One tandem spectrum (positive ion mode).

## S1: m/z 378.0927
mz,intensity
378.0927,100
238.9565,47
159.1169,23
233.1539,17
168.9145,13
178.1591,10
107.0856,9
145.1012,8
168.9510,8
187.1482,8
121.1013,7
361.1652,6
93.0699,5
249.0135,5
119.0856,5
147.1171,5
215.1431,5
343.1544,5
By mass alone: 159.1169 C12H15+, 147.1171 C11H15+, 145.1012 C11H13+, 119.0856 C9H11+, 107.0856 C8H11+, 93.0699 C7H9+. Ranked ion formulas (unconfirmed): C19H21ClNO3S+ (score 0.33, explains 86%). RT = 5.7 min

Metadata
Source given for the study: environmental samples
Mass spectrometer: Q Exactive
Study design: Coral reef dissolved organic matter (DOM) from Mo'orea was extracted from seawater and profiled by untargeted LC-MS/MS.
Material: seawater DOM (PPL extract)
Method: Q Exactive LC-MS/MS, PPL extract
Setting: coral reef, Mo'orea
Project: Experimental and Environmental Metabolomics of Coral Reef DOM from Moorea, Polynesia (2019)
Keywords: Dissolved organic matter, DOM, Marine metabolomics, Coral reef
